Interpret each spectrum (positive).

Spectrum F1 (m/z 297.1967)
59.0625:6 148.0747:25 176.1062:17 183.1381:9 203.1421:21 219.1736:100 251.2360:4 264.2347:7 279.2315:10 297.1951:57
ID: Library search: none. Tentative formulas, best first: C19H25N2O+ 0.24; C17H30O2P+ 0.09. Elutes at 0.8 min.

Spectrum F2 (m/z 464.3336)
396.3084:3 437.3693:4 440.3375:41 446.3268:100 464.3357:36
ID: Best ion formula, uncertain: C27H46NO5+. May be an in-source fragment. Elutes at 1.0 min.
Peaks: 464.3357 C27H46NO5+ (precursor); 446.3268 C27H44NO4+

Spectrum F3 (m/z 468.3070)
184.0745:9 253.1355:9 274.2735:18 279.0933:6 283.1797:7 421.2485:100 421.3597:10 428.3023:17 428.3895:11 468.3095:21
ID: Best ion formula, uncertain: C22H47NO7P+. A better scan would help confirm this. Some main peaks are unassigned, so the spectrum may be mixed. Elutes at 1.2 min.

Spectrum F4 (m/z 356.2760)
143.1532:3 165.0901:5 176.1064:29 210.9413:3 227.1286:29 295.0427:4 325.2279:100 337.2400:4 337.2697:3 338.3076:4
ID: Best ion formula, uncertain: C20H38NO4+. A better scan would help confirm this. Elutes at 1.3 min.

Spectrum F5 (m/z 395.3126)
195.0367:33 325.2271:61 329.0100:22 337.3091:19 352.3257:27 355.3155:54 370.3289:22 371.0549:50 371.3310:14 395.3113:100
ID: Best ion formula, uncertain: C22H44NaO4+. Another ion of the same compound would help confirm this. Some main peaks are unassigned, so the spectrum may be mixed. Elutes at 1.3 min.

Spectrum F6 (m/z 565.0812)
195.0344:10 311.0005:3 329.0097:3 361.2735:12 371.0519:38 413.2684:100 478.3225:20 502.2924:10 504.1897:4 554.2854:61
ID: Best ion formula, uncertain: C16H27N2O16P2+. Some main peaks are unassigned, so the spectrum may be mixed. Elutes at 1.3 min.

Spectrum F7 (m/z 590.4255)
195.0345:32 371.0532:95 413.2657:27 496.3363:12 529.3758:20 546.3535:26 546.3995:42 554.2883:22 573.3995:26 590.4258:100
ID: Best ion formula, uncertain: C31H60NO9+. A better scan would help confirm this. Elutes at 1.5 min.

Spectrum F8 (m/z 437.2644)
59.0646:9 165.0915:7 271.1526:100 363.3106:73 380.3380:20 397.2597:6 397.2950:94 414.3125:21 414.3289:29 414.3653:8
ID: Best ion formula, uncertain: C21H42O7P+. Another ion of the same compound would help confirm this. Some main peaks are unassigned, so the spectrum may be mixed. Elutes at 1.6 min.

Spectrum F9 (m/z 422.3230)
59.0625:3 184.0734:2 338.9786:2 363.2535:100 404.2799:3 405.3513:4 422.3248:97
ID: Composition C23H45NNaO4+; not identified further. Another ion of the same compound would help confirm this. Elutes at 1.6 min.

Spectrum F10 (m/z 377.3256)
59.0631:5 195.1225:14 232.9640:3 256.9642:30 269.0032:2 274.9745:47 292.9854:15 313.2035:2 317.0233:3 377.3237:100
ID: Composition C21H45O5+; not identified further. Another ion of the same compound would help confirm this. Elutes at 1.8 min.

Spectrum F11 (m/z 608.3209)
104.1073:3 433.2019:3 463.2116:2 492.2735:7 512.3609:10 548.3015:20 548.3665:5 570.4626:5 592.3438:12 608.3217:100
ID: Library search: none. No formula scored well. Losses from the precursor: C2H4O2 to 548.3015. By mass alone: 104.1073 C5H14NO+. Elutes at 2.0 min.

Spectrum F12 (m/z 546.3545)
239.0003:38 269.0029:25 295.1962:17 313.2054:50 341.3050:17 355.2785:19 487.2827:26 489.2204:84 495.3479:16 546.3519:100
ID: Composition C26H54NNaO7P+; not identified further. A better scan would help confirm this. Elutes at 2.3 min.

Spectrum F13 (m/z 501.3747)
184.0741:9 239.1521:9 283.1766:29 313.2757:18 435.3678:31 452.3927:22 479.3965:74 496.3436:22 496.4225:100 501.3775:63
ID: Best ion formula, uncertain: C26H54NaO7+. Some main peaks are unassigned, so the spectrum may be mixed. Elutes at 2.6 min.

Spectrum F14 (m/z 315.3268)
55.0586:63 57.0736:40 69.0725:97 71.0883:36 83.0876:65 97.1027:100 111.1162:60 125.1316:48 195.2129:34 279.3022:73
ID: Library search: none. No formula scored well. By mass alone: 111.1162 C8H15+. Elutes at 2.7 min.

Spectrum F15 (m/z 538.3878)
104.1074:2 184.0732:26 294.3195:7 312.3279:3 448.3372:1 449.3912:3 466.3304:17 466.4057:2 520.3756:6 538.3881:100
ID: Best ion formula, uncertain: C27H57NO7P+. Class: Glycerophospholipids. Elutes at 2.8 min.
Peaks: 538.3881 C27H57NO7P+ (precursor); 520.3756 C27H55NO6P+; 466.3304 C23H49NO6P+; 312.3279 C20H42NO+; 184.0732 C5H15NO4P+; 104.1074 C5H14NO+

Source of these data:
Organism: Rattus norvegicus
Preparation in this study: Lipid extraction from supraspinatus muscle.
Health: rotator cuff tear
Material: supraspinatus muscle
Time: 60 days after surgery
Setting: left shoulder
Dataset: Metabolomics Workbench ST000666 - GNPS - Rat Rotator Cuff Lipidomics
